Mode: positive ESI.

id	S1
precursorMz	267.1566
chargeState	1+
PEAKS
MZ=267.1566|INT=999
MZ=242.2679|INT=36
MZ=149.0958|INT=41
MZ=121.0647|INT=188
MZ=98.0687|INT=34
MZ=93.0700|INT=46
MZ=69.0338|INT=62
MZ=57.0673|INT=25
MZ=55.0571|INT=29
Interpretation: Best ion formula, uncertain: C13H24NaO4+. It comes off at 3.5 min.

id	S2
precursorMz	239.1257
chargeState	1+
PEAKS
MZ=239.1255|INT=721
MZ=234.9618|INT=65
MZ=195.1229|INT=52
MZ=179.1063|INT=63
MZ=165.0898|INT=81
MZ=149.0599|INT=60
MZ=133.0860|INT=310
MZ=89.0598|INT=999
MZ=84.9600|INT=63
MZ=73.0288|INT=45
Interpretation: By mass alone: 133.0860 C6H13O3+, 89.0598 C4H9O2+. It comes off at 3.3 min.

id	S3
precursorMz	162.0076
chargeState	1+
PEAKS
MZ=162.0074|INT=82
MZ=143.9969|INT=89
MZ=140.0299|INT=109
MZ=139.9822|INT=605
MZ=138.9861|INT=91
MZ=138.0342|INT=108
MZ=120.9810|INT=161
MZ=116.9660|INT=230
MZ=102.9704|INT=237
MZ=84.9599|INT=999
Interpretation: Reads as inorganic or metal-containing ion. It comes off at 3.3 min.

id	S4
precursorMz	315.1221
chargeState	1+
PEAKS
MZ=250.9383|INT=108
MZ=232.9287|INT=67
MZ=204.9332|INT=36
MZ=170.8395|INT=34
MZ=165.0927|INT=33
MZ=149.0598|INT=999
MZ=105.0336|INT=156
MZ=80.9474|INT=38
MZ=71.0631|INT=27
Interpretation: Formula candidates: C18H19O5+ (score 0.68, explains 48%). If right, neutral C18H18O5, [M+H]+. If C18H19O5+: fragments: 149.0598 C9H9O2+, 105.0336 C7H5O+. It comes off at 3.2 min.

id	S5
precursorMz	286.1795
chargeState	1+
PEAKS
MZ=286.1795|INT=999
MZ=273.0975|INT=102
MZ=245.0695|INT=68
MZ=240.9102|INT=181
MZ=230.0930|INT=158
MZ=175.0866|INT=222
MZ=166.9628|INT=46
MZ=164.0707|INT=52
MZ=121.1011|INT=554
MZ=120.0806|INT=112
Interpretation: By mass alone: 121.1011 C9H13+, 120.0806 C8H10N+. It comes off at 3.2 min.

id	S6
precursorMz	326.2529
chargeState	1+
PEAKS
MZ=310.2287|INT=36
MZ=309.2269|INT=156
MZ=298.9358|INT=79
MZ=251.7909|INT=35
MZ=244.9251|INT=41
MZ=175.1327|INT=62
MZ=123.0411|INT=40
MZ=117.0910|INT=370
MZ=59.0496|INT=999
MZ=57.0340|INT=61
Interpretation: Precursor loses NH3 to 309.2269. Peaks explained: 309.2269 C15H33O6+, 175.1327 C9H19O3+, 117.0910 C6H13O2+, 59.0496 C3H7O+. [M+NH4]+ of C15H32O6; best candidate, uncertain: PPG (5), CC(O)COC(C)COC(C)COC(C)COC(C)CO. It comes off at 3.4 min.
Candidates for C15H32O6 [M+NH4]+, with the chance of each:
- PPG (5), CC(O)COC(C)COC(C)COC(C)COC(C)CO 0.70
- OCCCOCCCOCCCOCCCOCCCO 0.09
- CC(O)COCC(C)OC(C)COCC(C)OC(C)CO 0.03
- not listed 0.18

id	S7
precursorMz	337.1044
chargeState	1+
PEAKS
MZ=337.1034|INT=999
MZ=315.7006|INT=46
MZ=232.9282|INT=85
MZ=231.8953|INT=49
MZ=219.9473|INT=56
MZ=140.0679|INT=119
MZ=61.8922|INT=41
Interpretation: Composition C18H18NaO5+; not identified further. This ion alone may not settle the call. It comes off at 3.4 min.

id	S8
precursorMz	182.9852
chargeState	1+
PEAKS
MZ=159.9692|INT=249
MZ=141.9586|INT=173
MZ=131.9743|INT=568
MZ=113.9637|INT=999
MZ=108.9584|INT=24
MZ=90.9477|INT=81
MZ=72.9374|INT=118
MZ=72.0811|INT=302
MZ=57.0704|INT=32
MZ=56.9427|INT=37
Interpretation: Probably not a sample metabolite as such: iron adduct ion, FeC5H7N2O2+. It comes off at 3.4 min.

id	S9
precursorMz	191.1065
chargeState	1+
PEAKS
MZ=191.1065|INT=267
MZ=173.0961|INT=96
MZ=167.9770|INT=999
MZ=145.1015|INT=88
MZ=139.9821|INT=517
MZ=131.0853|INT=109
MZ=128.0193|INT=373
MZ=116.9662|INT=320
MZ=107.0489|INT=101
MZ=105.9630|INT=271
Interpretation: Precursor loses C2H4O2 to 131.0853. Best ion formula, uncertain: C12H15O2+. This ion alone may not settle the call. Much of the strong signal is not assigned to this ion. It comes off at 3.4 min.

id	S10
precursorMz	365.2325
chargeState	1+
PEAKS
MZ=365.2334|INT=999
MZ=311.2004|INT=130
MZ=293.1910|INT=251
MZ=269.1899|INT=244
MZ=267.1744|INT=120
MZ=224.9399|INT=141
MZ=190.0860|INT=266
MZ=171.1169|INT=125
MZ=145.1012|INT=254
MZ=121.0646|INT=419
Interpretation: Precursor loses 3 H2O to 311.2004. Main product ions: 145.1012 C11H13+, 121.0646 C8H9O+. C21H33O5+; most likely C21H32O5 as [M+H]+. No structure assigned. It comes off at 3.2 min.
Candidates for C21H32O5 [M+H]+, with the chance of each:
- 20alpha-Dihydrocortisol, CC12CCC(=O)C=C1CCC1C2C(O)CC2(C)C1CCC2(O)C(O)CO 0.42
- not listed 0.58

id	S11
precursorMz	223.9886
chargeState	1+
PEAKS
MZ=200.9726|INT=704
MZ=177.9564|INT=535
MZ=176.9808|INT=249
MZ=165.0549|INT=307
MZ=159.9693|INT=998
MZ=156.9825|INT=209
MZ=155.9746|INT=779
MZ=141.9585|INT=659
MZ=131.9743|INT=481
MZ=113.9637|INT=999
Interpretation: Reads as inorganic or metal-containing ion. It comes off at 3.5 min.

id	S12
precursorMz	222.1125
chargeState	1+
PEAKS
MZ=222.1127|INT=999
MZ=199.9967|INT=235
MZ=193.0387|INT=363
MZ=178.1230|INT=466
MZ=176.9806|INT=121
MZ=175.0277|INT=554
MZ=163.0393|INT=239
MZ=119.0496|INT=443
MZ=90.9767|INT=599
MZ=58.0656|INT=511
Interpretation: Precursor loses CO2 to 178.1230, C3H9N to 163.0393. Composition C12H16NO3+; not identified further. This scan alone may not settle the call. It comes off at 3.5 min.

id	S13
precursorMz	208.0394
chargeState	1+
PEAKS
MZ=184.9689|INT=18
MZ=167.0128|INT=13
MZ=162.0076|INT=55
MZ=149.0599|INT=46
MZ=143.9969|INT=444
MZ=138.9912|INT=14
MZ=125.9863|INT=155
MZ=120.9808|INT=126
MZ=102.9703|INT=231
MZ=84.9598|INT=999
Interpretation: Probably not a sample metabolite as such: calcium adduct ion, CaC7H10N3O2+. It comes off at 3.4 min.

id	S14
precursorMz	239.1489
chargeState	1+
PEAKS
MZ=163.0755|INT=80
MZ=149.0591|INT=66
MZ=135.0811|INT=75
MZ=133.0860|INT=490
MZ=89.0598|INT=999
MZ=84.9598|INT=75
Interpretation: Peaks explained: 135.0811 C9H11O+, 133.0860 C6H13O3+, 89.0598 C4H9O2+. [M+H]+ of C10H22O6; probably pentaethylene glycol, OCCOCCOCCOCCOCCO or a near isomer. It comes off at 3.3 min.
Candidates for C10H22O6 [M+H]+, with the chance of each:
- pentaethylene glycol, OCCOCCOCCOCCOCCO 0.42
- not listed 0.58

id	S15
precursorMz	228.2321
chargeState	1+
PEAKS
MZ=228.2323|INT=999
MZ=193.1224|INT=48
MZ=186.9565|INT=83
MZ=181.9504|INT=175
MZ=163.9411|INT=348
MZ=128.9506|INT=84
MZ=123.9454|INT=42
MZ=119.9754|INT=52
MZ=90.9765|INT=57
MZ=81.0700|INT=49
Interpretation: Reads as inorganic or metal-containing ion. It comes off at 3.3 min.

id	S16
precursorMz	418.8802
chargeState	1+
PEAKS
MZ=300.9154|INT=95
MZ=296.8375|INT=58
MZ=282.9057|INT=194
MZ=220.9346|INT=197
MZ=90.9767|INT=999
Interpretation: Reads as inorganic or metal-containing ion. It comes off at 3.3 min.

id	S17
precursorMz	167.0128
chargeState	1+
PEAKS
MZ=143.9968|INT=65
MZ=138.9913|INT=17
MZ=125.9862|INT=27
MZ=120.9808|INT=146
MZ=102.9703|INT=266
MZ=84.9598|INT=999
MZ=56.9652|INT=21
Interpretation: Reads as inorganic or metal-containing ion. It comes off at 3.4 min.

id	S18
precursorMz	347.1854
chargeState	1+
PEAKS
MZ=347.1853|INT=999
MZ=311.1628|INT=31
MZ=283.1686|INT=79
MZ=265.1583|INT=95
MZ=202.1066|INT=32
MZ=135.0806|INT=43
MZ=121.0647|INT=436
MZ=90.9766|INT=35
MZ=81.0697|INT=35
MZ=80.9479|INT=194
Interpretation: Precursor loses CH2O2 + H2O to 283.1686. C20H27O5+; most likely C20H26O5 as [M+H]+. No structure assigned. It comes off at 3.3 min.
Candidates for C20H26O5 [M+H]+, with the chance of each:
- CC12CCC(=O)C=C1CCC1C2C(=O)CC2(C)C1CCC2(O)C(=O)O 0.50
- CC12CCC(=O)C=C1CCC1C2C(O)CC23OC2(C(=O)CO)CCC13 0.07
- not listed 0.43

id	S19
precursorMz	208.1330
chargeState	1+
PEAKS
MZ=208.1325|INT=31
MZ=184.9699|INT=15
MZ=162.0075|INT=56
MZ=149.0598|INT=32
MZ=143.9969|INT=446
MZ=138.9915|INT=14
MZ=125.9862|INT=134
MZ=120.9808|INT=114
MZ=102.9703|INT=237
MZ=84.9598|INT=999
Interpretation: Best ion formula, uncertain: C12H18NO2+. Much of the strong signal is not assigned to this ion. It comes off at 3.3 min.

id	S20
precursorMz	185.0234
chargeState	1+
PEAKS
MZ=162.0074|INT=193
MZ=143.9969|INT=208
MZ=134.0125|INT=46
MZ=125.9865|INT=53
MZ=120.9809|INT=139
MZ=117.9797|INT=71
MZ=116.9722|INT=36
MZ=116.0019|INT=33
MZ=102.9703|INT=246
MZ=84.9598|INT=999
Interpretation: Probably not a sample metabolite as such: calcium adduct ion, CaC5H9N2O3+. It comes off at 3.5 min.

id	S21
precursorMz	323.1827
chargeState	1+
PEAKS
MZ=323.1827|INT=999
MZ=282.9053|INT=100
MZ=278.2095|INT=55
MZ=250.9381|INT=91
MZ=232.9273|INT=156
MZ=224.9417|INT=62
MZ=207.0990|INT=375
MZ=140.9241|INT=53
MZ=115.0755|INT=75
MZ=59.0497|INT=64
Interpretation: By mass alone: 115.0755 C6H11O2+, 59.0497 C3H7O+. It comes off at 3.5 min.

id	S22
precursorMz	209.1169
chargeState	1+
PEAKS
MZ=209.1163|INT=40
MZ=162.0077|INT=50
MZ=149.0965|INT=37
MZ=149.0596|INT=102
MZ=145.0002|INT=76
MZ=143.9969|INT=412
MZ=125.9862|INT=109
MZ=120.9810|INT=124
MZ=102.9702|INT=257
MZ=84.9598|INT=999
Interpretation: Composition C12H17O3+; not identified further. This scan alone may not settle the call. Much of the strong signal is not assigned to this ion. It comes off at 3.3 min.

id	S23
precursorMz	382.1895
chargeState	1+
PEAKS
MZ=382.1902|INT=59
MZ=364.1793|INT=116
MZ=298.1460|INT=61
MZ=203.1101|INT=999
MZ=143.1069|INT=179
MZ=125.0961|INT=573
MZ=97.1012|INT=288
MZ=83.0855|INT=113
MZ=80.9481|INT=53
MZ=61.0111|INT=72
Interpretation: Precursor loses H2O to 364.1793. Fragments: 203.1101 C10H19O2S+, 143.1069 C8H15O2+, 125.0961 C8H13O+, 97.1012 C7H13+. Best ion formula, uncertain: C16H32NO7S+. It comes off at 3.2 min.

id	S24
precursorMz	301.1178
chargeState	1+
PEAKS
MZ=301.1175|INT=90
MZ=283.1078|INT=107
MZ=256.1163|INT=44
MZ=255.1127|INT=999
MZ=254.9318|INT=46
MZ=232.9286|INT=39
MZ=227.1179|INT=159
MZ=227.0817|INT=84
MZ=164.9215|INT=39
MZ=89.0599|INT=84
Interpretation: Precursor loses H2O to 283.1078, CH2O2 to 255.1127, C2H2O3 to 227.1179. Fragments: 283.1078 C16H15N2O3+, 255.1127 C15H15N2O2+, 227.1179 C14H15N2O+, 227.0817 C13H11N2O2+. C16H17N2O4+; most likely C16H16N2O4 as [M+H]+. No structure assigned. It comes off at 3.5 min.
Candidates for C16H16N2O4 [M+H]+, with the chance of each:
- C=CC1=C(C)C(=CC2=C(C)C(=CCC(=O)O)C(=O)N2)NC1=O (in silico) 0.05
- C=CC1=C(C)C(=O)NC1=CC1=C(C)C(=CCC(=O)O)C(=O)N1 (in silico) 0.05
- not listed 0.90

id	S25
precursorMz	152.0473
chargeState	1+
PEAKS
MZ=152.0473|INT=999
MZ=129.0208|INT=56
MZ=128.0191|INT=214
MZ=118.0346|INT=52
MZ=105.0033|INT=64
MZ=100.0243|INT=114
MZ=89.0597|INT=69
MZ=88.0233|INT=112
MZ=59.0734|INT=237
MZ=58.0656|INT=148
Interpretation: By mass alone: 89.0597 C4H9O2+, 58.0656 C3H8N+. It comes off at 3.3 min.

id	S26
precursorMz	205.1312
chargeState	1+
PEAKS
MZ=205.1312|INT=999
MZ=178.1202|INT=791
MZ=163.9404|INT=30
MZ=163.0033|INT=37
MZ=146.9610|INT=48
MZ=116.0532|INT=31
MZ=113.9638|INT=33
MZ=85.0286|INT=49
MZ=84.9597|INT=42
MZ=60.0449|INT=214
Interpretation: Precursor loses HCN to 178.1202. By mass alone: 60.0449 C2H6NO+. It comes off at 3.4 min.

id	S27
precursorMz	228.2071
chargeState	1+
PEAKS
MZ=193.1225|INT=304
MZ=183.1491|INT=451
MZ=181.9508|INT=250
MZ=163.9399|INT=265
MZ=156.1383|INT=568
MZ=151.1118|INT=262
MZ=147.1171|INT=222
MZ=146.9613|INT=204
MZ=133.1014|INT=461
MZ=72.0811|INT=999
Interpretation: Precursor loses C2H7N to 183.1491. Best ion formula, uncertain: C12H26N3O+. This scan alone may not settle the call. It comes off at 3.4 min.

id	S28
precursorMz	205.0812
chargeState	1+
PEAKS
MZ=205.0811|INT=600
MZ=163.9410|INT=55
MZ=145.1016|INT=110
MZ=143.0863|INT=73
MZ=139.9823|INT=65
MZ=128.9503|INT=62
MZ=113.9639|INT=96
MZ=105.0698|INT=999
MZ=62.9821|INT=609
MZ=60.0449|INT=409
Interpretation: By mass alone: 145.1016 C11H13+, 105.0698 C8H9+, 60.0449 C2H6NO+. It comes off at 3.5 min.

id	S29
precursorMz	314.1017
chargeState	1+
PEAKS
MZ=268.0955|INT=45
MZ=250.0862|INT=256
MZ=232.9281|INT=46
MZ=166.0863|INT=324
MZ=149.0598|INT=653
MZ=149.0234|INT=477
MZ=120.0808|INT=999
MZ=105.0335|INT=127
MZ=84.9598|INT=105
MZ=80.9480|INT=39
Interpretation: Precursor loses CH2O2 + H2O to 250.0862. Fragment formulas: 250.0862 C16H12NO2+, 166.0863 C9H12NO2+, 149.0598 C9H9O2+, 149.0234 C8H5O3+, 120.0808 C8H10N+, 105.0335 C7H5O+. Likely 2-[(1-carboxy-2-phenylethyl)carbamoyl]benzoic acid, O=C(O)c1ccccc1C(=O)NC(Cc1ccccc1)C(=O)O (C17H15NO5, [M+H]+). Class: Carboxylic acids and derivatives. It comes off at 3.5 min.
Candidates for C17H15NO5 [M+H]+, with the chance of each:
- 2-[(1-carboxy-2-phenylethyl)carbamoyl]benzoic acid, O=C(O)c1ccccc1C(=O)NC(Cc1ccccc1)C(=O)O 0.76
- not listed 0.24

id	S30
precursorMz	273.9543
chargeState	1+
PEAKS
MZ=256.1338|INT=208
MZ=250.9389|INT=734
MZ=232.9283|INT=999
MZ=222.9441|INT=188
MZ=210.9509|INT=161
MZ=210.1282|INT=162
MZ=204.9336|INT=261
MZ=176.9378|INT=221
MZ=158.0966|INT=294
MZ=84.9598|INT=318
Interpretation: Reads as inorganic or metal-containing ion. It comes off at 3.4 min.

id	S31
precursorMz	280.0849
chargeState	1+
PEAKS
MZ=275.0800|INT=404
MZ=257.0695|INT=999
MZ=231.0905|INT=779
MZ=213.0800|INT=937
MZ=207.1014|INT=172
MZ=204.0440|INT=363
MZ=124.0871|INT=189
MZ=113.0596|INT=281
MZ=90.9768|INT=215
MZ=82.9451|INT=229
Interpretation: By mass alone: 124.0871 C6H10N3+, 113.0596 C6H9O2+. It comes off at 3.5 min.

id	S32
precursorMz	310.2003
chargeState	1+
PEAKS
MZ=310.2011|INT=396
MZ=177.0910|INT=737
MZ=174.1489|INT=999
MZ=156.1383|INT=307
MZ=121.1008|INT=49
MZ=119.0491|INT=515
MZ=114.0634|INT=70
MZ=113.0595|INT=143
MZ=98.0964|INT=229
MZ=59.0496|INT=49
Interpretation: Fragments: 177.0910 C11H13O2+, 174.1489 C9H20NO2+, 156.1383 C9H18NO+, 119.0491 C8H7O+, 113.0595 C6H9O2+, 98.0964 C6H12N+. Best ion formula, uncertain: C17H28NO4+. It comes off at 3.3 min.

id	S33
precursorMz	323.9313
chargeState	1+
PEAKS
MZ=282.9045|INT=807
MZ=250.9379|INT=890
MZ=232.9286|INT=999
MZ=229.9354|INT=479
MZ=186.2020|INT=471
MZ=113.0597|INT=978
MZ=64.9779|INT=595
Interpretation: Reads as inorganic or metal-containing ion. It comes off at 3.6 min.

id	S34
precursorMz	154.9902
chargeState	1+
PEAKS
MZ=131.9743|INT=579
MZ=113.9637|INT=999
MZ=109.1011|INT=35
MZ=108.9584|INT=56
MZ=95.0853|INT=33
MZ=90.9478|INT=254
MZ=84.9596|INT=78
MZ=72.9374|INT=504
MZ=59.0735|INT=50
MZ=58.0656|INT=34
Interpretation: Reads as inorganic or metal-containing ion. It comes off at 3.5 min.
